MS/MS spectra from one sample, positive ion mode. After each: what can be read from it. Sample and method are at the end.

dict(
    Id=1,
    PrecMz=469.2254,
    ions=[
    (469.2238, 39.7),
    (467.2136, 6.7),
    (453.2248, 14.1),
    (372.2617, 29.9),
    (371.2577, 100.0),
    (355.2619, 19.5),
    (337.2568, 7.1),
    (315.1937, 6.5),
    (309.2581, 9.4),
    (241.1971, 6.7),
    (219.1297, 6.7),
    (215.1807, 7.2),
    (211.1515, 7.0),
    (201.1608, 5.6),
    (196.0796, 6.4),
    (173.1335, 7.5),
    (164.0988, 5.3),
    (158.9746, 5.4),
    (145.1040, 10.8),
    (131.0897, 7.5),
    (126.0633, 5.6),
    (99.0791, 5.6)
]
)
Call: Best ion formula, uncertain: C24H37O7S+. RT 248 s.
Peaks:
- m/z 469.2238 C24H37O7S+ (precursor)
- m/z 371.2577 C24H35O3+ loss of H2O4S
- m/z 315.1937 C20H27O3+
- m/z 309.2581 C23H33+
- m/z 241.1971 C15H29S+
- m/z 211.1515 C13H23S+
- m/z 158.9746 C5H3O4S+
- m/z 145.1040 C8H17S+

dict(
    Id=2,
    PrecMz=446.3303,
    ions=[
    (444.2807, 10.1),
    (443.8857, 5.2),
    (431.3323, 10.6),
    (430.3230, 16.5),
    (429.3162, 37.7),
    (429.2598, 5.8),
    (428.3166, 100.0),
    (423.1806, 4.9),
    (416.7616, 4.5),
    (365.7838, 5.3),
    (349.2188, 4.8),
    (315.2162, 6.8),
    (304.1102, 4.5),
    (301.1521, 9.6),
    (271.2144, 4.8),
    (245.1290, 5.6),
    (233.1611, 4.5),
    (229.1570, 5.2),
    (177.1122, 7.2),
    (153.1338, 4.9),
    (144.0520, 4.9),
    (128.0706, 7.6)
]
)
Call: Best ion formula, uncertain: C24H48NO4S+. RT 249 s.
Peaks:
- m/z 428.3166 C24H46NO3S+ loss of H2O
- m/z 229.1570 C16H21O+
- m/z 128.0706 C6H10NO2+

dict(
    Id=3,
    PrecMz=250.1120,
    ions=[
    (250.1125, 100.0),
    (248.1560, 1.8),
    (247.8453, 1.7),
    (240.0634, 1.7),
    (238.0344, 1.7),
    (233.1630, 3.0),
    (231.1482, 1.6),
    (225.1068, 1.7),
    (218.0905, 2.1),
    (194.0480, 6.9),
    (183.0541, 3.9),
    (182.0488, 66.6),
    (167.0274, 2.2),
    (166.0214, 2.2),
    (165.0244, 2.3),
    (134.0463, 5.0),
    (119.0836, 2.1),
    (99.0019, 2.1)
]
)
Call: Mass differences fit C4H8 to 194.0480, C5H8 to 182.0488. RT 247 s.

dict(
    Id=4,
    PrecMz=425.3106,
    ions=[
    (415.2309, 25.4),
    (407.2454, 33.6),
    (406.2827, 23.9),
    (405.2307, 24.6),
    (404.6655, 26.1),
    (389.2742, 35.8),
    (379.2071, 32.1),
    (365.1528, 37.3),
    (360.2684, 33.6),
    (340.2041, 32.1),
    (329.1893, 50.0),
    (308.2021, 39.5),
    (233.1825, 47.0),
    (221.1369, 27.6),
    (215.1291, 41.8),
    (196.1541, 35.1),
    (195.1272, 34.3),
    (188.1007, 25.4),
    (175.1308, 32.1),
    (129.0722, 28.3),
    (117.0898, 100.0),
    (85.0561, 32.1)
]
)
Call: [M+H]+ of C21H44O8; a weak lead is PPG (7), CC(O)COC(C)COC(C)COC(C)COC(C)COC(C)COC(C)CO or something close to it. RT 248 s.

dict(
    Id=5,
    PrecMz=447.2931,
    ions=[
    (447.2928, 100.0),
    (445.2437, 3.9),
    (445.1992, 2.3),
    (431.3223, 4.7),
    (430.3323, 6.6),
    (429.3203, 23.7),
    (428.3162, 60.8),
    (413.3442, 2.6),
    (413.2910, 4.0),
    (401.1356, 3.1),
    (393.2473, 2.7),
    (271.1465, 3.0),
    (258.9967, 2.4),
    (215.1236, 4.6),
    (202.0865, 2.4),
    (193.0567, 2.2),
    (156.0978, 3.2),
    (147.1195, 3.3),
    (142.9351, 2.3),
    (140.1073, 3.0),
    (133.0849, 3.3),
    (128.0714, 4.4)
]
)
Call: Best ion formula, uncertain: C21H44NaO8+. This ion alone may not settle the call. RT 247 s.

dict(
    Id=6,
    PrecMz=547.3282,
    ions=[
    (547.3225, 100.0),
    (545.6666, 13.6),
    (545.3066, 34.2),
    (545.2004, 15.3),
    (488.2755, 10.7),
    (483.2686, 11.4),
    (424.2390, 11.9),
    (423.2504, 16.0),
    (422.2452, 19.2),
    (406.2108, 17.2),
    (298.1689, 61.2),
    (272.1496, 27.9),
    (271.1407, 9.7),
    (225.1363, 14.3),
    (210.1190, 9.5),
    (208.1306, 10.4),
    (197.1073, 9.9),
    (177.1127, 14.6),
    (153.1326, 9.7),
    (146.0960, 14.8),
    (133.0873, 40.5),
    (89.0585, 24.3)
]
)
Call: By mass alone: 146.0960 C10H12N+. RT 250 s.

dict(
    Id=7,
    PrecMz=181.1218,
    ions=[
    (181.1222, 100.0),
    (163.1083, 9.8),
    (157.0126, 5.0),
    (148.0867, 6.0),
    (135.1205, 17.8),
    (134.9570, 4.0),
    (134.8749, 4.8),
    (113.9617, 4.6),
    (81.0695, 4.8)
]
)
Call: The ion is C11H17O2+. RT 253 s.

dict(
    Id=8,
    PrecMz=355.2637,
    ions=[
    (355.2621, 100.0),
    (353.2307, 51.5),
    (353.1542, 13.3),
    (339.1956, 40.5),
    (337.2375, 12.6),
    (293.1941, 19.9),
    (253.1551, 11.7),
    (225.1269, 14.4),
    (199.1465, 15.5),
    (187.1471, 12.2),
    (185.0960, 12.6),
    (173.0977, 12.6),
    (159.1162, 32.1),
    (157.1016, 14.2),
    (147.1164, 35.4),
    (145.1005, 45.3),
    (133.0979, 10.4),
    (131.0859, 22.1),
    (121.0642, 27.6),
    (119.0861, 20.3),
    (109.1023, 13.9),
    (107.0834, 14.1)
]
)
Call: Best ion formula, uncertain: C24H35O2+. RT 253 s.

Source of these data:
Species: Homo sapiens
Instrument: maXis impact HD
Preparation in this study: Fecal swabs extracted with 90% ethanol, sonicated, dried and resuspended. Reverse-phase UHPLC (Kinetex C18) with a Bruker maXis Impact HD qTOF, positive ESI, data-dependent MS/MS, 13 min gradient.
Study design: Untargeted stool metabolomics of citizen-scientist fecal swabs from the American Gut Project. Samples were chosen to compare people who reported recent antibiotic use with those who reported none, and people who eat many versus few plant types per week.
Extract: 90% ethanol-water
Method: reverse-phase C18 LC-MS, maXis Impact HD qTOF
Material: stool (fecal swab)
Title: American Gut Phase 1 - Metabolomics
MassIVE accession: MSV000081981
